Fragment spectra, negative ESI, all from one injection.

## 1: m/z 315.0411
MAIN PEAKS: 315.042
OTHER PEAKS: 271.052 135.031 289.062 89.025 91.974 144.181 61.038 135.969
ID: Losses from the precursor: CO2 to 271.052. Low-mass fragments fit 89.025 C3H5O3-. No formula scored well. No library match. Retention time: 1.4 min. Energy setting: 27.5.

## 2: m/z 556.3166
MAIN PEAKS: 281.249 [C18H33O2-] 331.265 91.977
OTHER PEAKS: 506.324 224.069 258.193 525.153 316.060 547.490 52.963 127.998 [C4H2NO4-] 72.073
ID: Tentatively the lipid LPC 18:1 (C26H52NO7P, [M+Cl]-). Retention time: 3.3 min. Energy setting: 27.5.

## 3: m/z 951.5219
MAIN PEAKS: 883.532 303.233 281.248 241.012 91.976 579.293
OTHER PEAKS: 417.240 152.997 223.002 78.959 [O3P-] 273.143 297.038 108.006
ID: Likely the lipid PI 38:5 (C47H81O13P, [M-H+HCOONa]-). Another ion of the same compound would help confirm this. Retention time: 8.0 min. Energy setting: 27.5.

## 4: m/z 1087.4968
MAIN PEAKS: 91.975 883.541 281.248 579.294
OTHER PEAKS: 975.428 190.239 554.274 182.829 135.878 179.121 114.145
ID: Tentative composition C52H79O24-. Retention time: 8.0 min. Energy setting: 27.5.

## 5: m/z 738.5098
MAIN PEAKS: 279.233 [C18H31O2-]
OTHER PEAKS: 91.975 279.202 78.960 [O3P-] 309.281 [C20H37O2-] 455.979 247.263
ID: Ion C41H73NO8P-, likely [M-H]- of C41H74NO8P; structure open. Class: Glycerophospholipids. Retention time: 8.3 min. Energy setting: 27.5.
Possible structures for C41H74NO8P [M-H]- (probability): 0.30 LNAPE 18:2/N-18:2, CCCCCC=CCC=CCCCCCCCC(=O)NCCOP(=O)(O)OCC(O)COC(=O)CCCCCCCC=CCC=CCCCCC | 0.70 other

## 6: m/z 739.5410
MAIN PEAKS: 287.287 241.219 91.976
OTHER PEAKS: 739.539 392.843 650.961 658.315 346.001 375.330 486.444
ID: No formula scored well. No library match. Retention time: 9.0 min. Energy setting: 27.5.

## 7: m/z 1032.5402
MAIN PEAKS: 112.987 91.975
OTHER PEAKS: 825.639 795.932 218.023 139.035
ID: Tentative composition C50H82NO21-. Retention time: 9.8 min. Energy setting: 27.5.

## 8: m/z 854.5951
MAIN PEAKS: 303.234 [C20H31O2-] 283.266 [C18H35O2-] 91.977
OTHER PEAKS: 91.971 508.334 100.903 120.910 79.009 75.938 94.949
ID: Tentative composition C47H85NO10P-. Another ion of the same compound would help confirm this. Retention time: 12.0 min. Energy setting: 27.5.

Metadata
MS platform: Thermo Q Exactive Orbitrap
Run type: pooled QC
This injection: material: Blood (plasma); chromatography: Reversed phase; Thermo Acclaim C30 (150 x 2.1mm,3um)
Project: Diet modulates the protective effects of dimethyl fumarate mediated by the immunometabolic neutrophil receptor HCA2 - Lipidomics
